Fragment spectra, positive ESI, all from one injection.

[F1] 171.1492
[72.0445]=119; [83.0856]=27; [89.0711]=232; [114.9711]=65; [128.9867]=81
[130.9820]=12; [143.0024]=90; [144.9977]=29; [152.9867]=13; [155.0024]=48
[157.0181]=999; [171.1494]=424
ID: Best ion formula, uncertain: C9H19N2O+. Much of the strong signal is not assigned to this ion. Elutes at 355 s.

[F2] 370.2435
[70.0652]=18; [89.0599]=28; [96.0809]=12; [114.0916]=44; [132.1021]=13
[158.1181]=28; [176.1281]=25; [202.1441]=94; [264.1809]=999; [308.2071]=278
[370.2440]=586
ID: [M+H]+ of C16H35NO8, probably OCCOCCOCCN(CCOCCO)CCOCCOCCO. Confidence 0.72. Elutes at 356 s.
Possible structures for C16H35NO8 [M+H]+ (probability): OCCOCCOCCN(CCOCCO)CCOCCOCCO (72%) | other (28%)
Peak assignments: 114.0916 = C6H12NO+ | 202.1441 = C10H20NO3+ (loss of C6H16O5) | 264.1809 = C12H26NO5+ (piece *CCN(CCOCCO)CCOCCOCCO) | 308.2071 = C14H30NO6+ (loss of C2H6O2) | 370.2440 = C16H36NO8+ (precursor)

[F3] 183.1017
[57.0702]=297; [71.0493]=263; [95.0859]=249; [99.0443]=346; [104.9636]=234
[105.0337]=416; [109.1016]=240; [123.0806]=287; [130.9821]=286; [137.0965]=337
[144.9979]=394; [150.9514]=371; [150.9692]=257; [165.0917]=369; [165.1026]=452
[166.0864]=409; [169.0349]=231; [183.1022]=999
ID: Ion C10H15O3+, likely [M+H]+ of C10H14O3; structure open. Elutes at 358 s.

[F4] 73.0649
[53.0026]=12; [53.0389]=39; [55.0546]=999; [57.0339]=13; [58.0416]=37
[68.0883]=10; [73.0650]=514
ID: Ion C4H9O+, likely [M+H]+ of C4H8O; structure open. Likely class: Organooxygen compounds. Confidence 0.95. Elutes at 358 s.
Possible structures for C4H8O [M+H]+ (probability): Butanone, CCC(C)=O (47%) | 2-methylpropanal, CC(C)C=O (11%) | other (42%)
Peak assignments: 55.0546 = C4H7+ (loss of H2O) | 73.0650 = C4H9O+ (precursor)

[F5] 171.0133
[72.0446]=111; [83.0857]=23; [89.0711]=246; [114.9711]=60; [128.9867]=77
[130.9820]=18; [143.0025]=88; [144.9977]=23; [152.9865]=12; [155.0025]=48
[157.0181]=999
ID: No confident formula. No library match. Elutes at 358 s.

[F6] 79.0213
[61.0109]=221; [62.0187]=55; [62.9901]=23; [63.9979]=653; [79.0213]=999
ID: Dimethyl sulfoxide, C[S+](C)[O-]; C2H6OS, [M+H]+. No standard was run. Confidence 0.90. Elutes at 359 s.
Possible structures for C2H6OS [M+H]+ (probability): Dimethyl sulfoxide, C[S+](C)[O-] (90%) | other (10%)
Peak assignments: 61.0109 = C2H5S+ (loss of H2O) | 79.0213 = C2H7OS+ (precursor)

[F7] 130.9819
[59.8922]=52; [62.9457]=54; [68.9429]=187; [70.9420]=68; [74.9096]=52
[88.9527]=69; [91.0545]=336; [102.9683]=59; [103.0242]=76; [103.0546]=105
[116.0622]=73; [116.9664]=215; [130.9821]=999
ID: No confident formula. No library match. Elutes at 360 s.

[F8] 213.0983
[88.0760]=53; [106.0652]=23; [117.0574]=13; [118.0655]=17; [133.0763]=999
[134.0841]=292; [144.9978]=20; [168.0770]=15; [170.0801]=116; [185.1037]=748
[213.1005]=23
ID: Best ion formula, uncertain: C8H13N4O3+. Elutes at 366 s.

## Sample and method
Mass spectrometer: Q Exactive HF
Study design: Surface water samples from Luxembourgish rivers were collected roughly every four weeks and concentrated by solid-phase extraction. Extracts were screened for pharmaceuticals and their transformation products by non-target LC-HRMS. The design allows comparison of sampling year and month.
Sample: setting: river, Luxembourg monitoring; method: LC-HRMS Q Exactive HF, positive mode; material: river surface water; extract: solid-phase extraction (HLB disk), acetonitrile/water 10:90
Project: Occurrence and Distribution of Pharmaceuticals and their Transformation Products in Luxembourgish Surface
